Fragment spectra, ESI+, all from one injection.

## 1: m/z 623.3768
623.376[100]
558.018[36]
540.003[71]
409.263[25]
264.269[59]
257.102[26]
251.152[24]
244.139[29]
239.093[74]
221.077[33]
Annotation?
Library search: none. No confident formula. RT = 552 s

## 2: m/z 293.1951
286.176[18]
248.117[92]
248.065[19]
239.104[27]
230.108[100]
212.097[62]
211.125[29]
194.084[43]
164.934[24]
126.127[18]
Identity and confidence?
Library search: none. No confident formula. By mass alone: 126.127 C8H16N+. RT = 241 s

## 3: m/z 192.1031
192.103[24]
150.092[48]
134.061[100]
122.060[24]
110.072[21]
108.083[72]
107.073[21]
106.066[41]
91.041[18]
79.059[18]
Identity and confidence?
Best ion formula, uncertain: C11H14NO2+. Estimated probability 0.89. RT = 168 s.
Assigned peaks: 106.066 = C7H8N+ | 122.060 = C7H8NO+ | 134.061 = C8H8NO+ | 150.092 = C9H12NO+ | 192.103 = C11H14NO2+ (precursor)

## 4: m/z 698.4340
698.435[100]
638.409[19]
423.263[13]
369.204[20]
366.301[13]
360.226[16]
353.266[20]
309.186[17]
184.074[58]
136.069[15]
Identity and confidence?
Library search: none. No confident formula. Mass differences fit C2H4O2 to 638.409. RT = 503 s

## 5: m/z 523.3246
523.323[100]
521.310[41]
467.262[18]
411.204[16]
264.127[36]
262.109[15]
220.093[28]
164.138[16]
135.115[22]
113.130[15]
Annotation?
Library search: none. No confident formula. Mass differences fit C4H8 to 467.262. By mass alone: 164.138 C6H18N3O2+. RT = 540 s

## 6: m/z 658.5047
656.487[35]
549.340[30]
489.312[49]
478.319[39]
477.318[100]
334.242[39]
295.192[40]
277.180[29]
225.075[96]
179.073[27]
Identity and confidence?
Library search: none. No confident formula. RT = 670 s

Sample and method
Source given for the study: Homo sapiens
Instrument: maXis
Study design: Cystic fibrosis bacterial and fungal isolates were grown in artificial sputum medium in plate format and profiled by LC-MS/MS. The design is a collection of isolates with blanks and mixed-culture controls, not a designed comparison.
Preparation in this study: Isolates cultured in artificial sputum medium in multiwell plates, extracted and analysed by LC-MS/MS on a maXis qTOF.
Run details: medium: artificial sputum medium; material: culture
Project: CF Strains ASM Media
